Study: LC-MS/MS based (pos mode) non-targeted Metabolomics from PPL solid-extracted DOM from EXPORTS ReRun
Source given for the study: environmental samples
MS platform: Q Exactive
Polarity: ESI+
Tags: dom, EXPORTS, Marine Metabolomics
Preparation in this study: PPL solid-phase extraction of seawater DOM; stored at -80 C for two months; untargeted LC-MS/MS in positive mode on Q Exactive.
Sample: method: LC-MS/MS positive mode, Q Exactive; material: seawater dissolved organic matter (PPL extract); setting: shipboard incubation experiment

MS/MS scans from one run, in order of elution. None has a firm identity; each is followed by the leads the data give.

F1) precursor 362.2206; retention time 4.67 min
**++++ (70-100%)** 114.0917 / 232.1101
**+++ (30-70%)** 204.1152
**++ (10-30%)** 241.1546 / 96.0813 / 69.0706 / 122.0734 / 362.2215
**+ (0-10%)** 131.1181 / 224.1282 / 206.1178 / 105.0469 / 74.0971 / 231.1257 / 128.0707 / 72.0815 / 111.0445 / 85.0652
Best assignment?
Fragments with one fitting formula: 131.1181 C6H15N2O+, 114.0917 C6H12NO+, 96.0813 C6H10N+.

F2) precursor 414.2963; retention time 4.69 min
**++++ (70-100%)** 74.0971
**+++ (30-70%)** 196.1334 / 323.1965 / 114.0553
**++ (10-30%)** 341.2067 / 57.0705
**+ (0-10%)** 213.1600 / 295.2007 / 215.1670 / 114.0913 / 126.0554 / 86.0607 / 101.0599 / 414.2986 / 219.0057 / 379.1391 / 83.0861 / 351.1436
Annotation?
Likely formula C21H39N3O5 ([M+H]+, ion C21H40N3O5+). A better scan would help confirm this. (p = 0.90).
Fragment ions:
414.2986 C21H40N3O5+ (precursor)
213.1600 C11H21N2O2+
196.1334 C11H18NO2+
126.0554 C6H8NO2+
114.0913 C6H12NO+
114.0553 C5H8NO2+
101.0599 C5H9O2+
86.0607 C4H8NO+
74.0971 C4H12N+
57.0705 C4H9+

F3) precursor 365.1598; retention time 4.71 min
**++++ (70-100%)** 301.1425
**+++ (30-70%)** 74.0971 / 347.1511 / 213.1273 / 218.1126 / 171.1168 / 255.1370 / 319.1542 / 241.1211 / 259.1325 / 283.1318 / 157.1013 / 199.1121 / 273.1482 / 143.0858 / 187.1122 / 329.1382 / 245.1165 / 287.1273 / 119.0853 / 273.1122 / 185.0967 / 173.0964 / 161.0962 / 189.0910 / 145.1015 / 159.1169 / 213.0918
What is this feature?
Likely formula C19H24O7 ([M+H]+, ion C19H25O7+). (p = 0.94).
Fragment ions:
319.1542 C18H23O5+ (loss of CH2O2)
273.1122 C16H17O4+ (loss of C3H8O3)
213.1273 C15H17O+
213.0918 C14H13O2+
199.1121 C14H15O+
189.0910 C12H13O2+
187.1122 C13H15O+
185.0967 C13H13O+
173.0964 C12H13O+
171.1168 C13H15+
161.0962 C11H13O+
159.1169 C12H15+
157.1013 C12H13+
145.1015 C11H13+
143.0858 C11H11+
119.0853 C9H11+

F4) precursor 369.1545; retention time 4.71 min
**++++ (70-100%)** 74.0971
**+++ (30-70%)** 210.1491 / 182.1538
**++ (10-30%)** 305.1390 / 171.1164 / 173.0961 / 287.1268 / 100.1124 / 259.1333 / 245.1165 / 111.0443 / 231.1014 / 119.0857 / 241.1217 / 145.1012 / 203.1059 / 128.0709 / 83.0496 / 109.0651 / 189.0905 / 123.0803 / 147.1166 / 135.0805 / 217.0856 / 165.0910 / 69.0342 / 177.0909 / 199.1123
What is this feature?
Likely formula C18H24O8 ([M+H]+, ion C18H25O8+). A better scan would help confirm this. (p = 0.73).
Fragment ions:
305.1390 C17H21O5+ (loss of CH2O2 + H2O)
259.1333 C16H19O3+
231.1014 C14H15O3+
217.0856 C13H13O3+
199.1123 C14H15O+
177.0909 C11H13O2+
173.0961 C12H13O+
171.1164 C13H15+
165.0910 C10H13O2+
147.1166 C11H15+
145.1012 C11H13+
135.0805 C9H11O+
123.0803 C8H11O+
119.0857 C9H11+
111.0443 C6H7O2+
109.0651 C7H9O+
83.0496 C5H7O+
69.0342 C4H5O+

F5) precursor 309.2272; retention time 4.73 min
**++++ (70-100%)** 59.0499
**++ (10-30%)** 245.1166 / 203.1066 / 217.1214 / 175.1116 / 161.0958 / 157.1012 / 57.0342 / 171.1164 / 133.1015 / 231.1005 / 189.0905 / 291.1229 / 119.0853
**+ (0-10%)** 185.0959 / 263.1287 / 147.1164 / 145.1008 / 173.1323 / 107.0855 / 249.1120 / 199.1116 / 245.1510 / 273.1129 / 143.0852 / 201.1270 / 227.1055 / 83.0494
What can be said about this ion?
Tentative composition C15H33O6+. A better scan would help confirm this. (p = 0.72).
Candidates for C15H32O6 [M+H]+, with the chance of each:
27% PPG (5), CC(O)COC(C)COC(C)COC(C)COC(C)CO
4% 1,2,3-Tris((1-ethoxy)ethoxy)propane, CCOC(C)OCC(COC(C)OCC)OC(C)OCC
3% CC(O)COC(C)COCC(C)OCC(C)OCC(C)O
66% other
Fragment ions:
161.0958 C11H13O+
157.1012 C12H13+
147.1164 C11H15+
145.1008 C11H13+
143.0852 C11H11+
133.1015 C10H13+
119.0853 C9H11+
107.0855 C8H11+
83.0494 C5H7O+
59.0499 C3H7O+
57.0342 C3H5O+

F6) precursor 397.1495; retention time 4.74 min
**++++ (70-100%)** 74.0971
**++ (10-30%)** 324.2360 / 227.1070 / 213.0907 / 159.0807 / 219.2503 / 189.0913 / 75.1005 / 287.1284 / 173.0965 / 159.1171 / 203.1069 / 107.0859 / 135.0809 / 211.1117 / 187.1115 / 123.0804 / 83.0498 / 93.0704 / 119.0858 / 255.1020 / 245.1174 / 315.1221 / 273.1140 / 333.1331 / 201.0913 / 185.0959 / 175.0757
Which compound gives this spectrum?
Likely formula C19H24O9 ([M+H]+, ion C19H25O9+). (p = 0.85).
Fragment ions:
287.1284 C17H19O4+
255.1020 C16H15O3+
245.1174 C15H17O3+
227.1070 C15H15O2+
213.0907 C14H13O2+
211.1117 C15H15O+
203.1069 C13H15O2+
201.0913 C13H13O2+
189.0913 C12H13O2+
187.1115 C13H15O+
185.0959 C13H13O+
175.0757 C11H11O2+
173.0965 C12H13O+
159.1171 C12H15+
159.0807 C11H11O+
135.0809 C9H11O+
123.0804 C8H11O+
119.0858 C9H11+
107.0859 C8H11+
93.0704 C7H9+
83.0498 C5H7O+

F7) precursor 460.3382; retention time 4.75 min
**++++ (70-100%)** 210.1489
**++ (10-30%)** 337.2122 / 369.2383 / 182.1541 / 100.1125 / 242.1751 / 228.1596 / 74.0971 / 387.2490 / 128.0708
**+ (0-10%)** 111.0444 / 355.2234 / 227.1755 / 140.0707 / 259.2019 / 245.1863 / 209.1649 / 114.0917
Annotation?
Likely formula C23H42N2O6 ([M+NH4]+, ion C23H46N3O6+). (p = 0.75).
Fragment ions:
387.2490 C19H35N2O6+ (loss of C4H11N)
259.2019 C13H27N2O3+
245.1863 C12H25N2O3+
242.1751 C13H24NO3+
228.1596 C12H22NO3+
227.1755 C12H23N2O2+
210.1489 C12H20NO2+
182.1541 C11H20NO+
140.0707 C7H10NO2+
128.0708 C6H10NO2+
111.0444 C6H7O2+
100.1125 C6H14N+
74.0971 C4H12N+

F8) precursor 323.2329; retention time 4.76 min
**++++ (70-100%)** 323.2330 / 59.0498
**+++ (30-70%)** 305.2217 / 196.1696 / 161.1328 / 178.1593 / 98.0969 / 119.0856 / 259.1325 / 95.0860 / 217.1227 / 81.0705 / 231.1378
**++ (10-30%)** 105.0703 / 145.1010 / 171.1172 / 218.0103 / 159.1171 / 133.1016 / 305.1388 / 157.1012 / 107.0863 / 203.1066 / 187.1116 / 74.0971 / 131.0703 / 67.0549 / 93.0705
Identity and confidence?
Tentative composition C18H31N2O3+. (p = 0.67).
Fragment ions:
323.2330 C18H31N2O3+ (precursor)
231.1378 C15H19O2+ (loss of C3H12N2O)
196.1696 C12H22NO+
178.1593 C12H20N+
171.1172 C13H15+
161.1328 C12H17+
159.1171 C12H15+
157.1012 C12H13+
145.1010 C11H13+
133.1016 C10H13+
131.0703 C6H11O3+
119.0856 C9H11+
107.0863 C8H11+
105.0703 C8H9+
98.0969 C6H12N+
95.0860 C7H11+
93.0705 C7H9+
81.0705 C6H9+
74.0971 C4H12N+
67.0549 C5H7+
59.0498 C3H7O+

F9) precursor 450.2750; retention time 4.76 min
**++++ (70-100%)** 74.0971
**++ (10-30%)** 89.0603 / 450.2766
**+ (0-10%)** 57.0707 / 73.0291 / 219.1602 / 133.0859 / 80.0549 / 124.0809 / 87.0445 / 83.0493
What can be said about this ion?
Tentative formulas, best first: C27H36N3O3+ 0.59. Top candidate: [M+H]+ of C27H35N3O3. Assuming C27H36N3O3+: assigned ions: 74.0971 C4H12N+, 73.0291 C3H5O2+, 57.0707 C4H9+.

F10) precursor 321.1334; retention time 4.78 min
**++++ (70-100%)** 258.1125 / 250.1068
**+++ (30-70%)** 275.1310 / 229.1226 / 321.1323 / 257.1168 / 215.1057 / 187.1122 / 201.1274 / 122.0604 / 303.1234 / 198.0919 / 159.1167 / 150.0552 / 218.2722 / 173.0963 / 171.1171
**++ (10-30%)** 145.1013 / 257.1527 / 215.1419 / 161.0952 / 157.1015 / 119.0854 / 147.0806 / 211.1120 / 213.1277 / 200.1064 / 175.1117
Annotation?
Likely formula C17H20O6 ([M+H]+, ion C17H21O6+). (p = 0.84).
Fragment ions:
321.1323 C17H21O6+ (precursor)
303.1234 C17H19O5+ (loss of H2O)
229.1226 C15H17O2+ (loss of C2H4O4)
213.1277 C15H17O+
211.1120 C15H15O+
201.1274 C14H17O+
187.1122 C13H15O+
175.1117 C12H15O+
173.0963 C12H13O+
171.1171 C13H15+
159.1167 C12H15+
157.1015 C12H13+
147.0806 C10H11O+
145.1013 C11H13+
119.0854 C9H11+

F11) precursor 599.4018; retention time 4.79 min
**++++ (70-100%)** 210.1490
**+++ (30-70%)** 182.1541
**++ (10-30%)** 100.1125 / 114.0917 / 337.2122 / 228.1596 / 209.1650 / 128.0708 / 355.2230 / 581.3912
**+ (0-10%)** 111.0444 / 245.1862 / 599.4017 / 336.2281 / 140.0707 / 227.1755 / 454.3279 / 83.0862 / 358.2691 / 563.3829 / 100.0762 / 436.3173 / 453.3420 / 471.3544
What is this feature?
Tentatively O=C(O)CCCCCNC(=O)CCCCCNC(=O)CCCCCNC(=O)CCCCCNC(=O)CCCCC(=O)O or a related isomer (C30H54N4O8, [M+H]+). Likely class: Fatty Acyls. (p = 0.52).
Candidates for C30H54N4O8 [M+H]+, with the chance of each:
13% O=C(O)CCCCCNC(=O)CCCCCNC(=O)CCCCCNC(=O)CCCCCNC(=O)CCCCC(=O)O
87% other
Fragment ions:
599.4017 C30H55N4O8+ (precursor)
581.3912 C30H53N4O7+ (loss of H2O)
563.3829 C30H51N4O6+ (loss of 2 H2O)
454.3279 C24H44N3O5+
436.3173 C24H42N3O4+
355.2230 C18H31N2O5+
337.2122 C18H29N2O4+
336.2281 C18H30N3O3+
245.1862 C12H25N2O3+
228.1596 C12H22NO3+
227.1755 C12H23N2O2+
210.1490 C12H20NO2+
209.1650 C12H21N2O+
182.1541 C11H20NO+
140.0707 C7H10NO2+
128.0708 C6H10NO2+
114.0917 C6H12NO+
111.0444 C6H7O2+
100.1125 C6H14N+
100.0762 C5H10NO+
83.0862 C6H11+

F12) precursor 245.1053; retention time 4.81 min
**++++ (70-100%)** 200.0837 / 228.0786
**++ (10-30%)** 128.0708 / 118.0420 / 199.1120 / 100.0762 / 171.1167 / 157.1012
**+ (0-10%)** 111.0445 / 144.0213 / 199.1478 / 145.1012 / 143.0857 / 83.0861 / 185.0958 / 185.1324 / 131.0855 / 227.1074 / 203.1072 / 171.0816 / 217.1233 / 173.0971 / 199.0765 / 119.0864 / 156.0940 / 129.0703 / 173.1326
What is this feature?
Tentative formulas, best first: C11H18ClN2O2+ 0.68. Top candidate: [M+H]+ of C11H17ClN2O2. Assuming C11H18ClN2O2+: assigned ions: 228.0786 C11H15ClNO2+, 200.0837 C10H15ClNO+, 145.1012 C11H13+, 144.0213 C6H7ClNO+, 143.0857 C11H11+, 131.0855 C10H11+, 128.0708 C6H10NO2+, 118.0420 C5H9ClN+, 111.0445 C6H7O2+, 100.0762 C5H10NO+, 83.0861 C6H11+. Mass differences fit NH3 to 228.0786, CH3NO to 200.0837.

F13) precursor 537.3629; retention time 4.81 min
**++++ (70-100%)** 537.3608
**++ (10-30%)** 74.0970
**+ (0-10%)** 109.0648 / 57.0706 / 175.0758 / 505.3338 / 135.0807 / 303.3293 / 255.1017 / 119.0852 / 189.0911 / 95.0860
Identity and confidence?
Fragments with one fitting formula: 135.0807 C9H11O+, 109.0648 C7H9O+, 95.0860 C7H11+, 74.0970 C4H12N+.

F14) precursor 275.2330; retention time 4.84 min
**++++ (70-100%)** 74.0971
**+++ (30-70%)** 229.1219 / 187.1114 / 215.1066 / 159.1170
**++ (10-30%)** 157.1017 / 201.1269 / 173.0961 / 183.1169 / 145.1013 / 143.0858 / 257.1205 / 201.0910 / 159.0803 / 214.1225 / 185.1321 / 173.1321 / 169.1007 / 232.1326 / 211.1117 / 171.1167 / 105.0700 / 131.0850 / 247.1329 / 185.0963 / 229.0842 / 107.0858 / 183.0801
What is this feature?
Fragments with one fitting formula: 74.0971 C4H12N+.

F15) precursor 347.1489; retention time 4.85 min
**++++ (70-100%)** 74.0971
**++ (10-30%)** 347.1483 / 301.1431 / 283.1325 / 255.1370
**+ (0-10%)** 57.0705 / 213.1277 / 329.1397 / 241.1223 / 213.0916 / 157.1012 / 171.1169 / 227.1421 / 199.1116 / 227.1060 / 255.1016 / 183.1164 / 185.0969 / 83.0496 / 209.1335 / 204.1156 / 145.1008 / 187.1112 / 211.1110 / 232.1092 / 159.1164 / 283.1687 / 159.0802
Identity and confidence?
Likely formula C19H22O6 ([M+H]+, ion C19H23O6+). Much of the strong signal is not assigned to this ion.

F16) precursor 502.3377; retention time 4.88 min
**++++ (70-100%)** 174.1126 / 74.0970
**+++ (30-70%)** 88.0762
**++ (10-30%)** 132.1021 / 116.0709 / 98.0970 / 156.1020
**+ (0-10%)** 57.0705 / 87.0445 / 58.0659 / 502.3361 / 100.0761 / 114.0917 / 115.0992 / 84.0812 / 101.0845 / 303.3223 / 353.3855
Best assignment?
Tentative formulas, best first: C26H48NO8+ 0.76. Assuming C26H48NO8+: main product ions: 174.1126 C8H16NO3+, 156.1020 C8H14NO2+, 87.0445 C4H7O2+, 57.0705 C4H9+.

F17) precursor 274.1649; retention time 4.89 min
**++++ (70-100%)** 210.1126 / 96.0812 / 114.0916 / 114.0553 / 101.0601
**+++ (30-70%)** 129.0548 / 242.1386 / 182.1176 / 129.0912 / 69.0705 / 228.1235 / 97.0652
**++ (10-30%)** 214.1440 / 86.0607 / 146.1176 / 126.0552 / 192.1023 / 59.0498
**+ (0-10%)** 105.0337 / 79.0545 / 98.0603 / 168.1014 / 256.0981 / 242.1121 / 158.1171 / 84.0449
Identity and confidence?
Tentatively 6-[(6-methoxy-6-oxohexyl)amino]-6-oxohexanoic acid, COC(=O)CCCCCNC(=O)CCCCC(=O)O or a related isomer (C13H23NO5, [M+H]+). Likely class: Fatty Acyls. (p = 0.52).
Candidates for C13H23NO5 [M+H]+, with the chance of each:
11% COC(=O)CCCCCNC(=O)CCCC(=O)OC (in silico)
4% 6-[(6-methoxy-6-oxohexyl)amino]-6-oxohexanoic acid, COC(=O)CCCCCNC(=O)CCCCC(=O)O
85% other
Fragment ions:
242.1386 C12H20NO4+ (loss of CH4O)
228.1235 C11H18NO4+ (loss of C2H6O)
214.1440 C11H20NO3+ (loss of C2H4O2)
210.1126 C11H16NO3+ (loss of C2H8O2)
192.1023 C11H14NO2+ (loss of C2H10O3)
182.1176 C10H16NO2+ (loss of C3H8O3)
168.1014 C9H14NO2+
146.1176 C7H16NO2+
129.0912 C7H13O2+
129.0548 C6H9O3+
126.0552 C6H8NO2+
114.0916 C6H12NO+
114.0553 C5H8NO2+
105.0337 C7H5O+
101.0601 C5H9O2+
98.0603 C5H8NO+
97.0652 C6H9O+
96.0812 C6H10N+
86.0607 C4H8NO+
79.0545 C6H7+
69.0705 C5H9+
59.0498 C3H7O+

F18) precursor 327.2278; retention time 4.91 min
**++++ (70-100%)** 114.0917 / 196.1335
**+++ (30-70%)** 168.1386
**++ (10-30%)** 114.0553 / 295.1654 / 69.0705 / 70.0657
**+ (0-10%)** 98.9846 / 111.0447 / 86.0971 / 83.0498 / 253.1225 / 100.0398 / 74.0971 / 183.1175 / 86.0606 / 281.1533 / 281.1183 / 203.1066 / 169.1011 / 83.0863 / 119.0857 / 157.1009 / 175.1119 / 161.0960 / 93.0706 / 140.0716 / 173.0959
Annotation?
Likely formula C17H30N2O4 ([M+H]+, ion C17H31N2O4+). (p = 0.85).
Fragment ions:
196.1335 C11H18NO2+
183.1175 C14H15+
175.1119 C12H15O+
173.0959 C12H13O+
169.1011 C13H13+
168.1386 C10H18NO+
161.0960 C11H13O+
157.1009 C12H13+
140.0716 C7H10NO2+
119.0857 C9H11+
114.0917 C6H12NO+
114.0553 C5H8NO2+
111.0447 C6H7O2+
100.0398 C4H6NO2+
93.0706 C7H9+
86.0971 C5H12N+
86.0606 C4H8NO+
83.0863 C6H11+
83.0498 C5H7O+
74.0971 C4H12N+
70.0657 C4H8N+
69.0705 C5H9+

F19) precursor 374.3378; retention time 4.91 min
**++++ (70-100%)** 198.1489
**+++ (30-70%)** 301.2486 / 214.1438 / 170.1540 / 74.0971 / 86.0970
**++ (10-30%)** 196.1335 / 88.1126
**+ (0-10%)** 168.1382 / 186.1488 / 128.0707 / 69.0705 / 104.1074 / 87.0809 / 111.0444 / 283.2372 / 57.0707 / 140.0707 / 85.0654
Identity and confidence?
Tentative formulas, best first: C20H44N3O3+ 0.14. Fragments with one fitting formula: 170.1540 C10H20NO+, 128.0707 C6H10NO2+, 104.1074 C5H14NO+, 88.1126 C5H14N+, 87.0809 C5H11O+, 86.0970 C5H12N+, 74.0971 C4H12N+, 69.0705 C5H9+. Commonly read as 86.0970 (leucine or isoleucine immonium), though other structures fit.
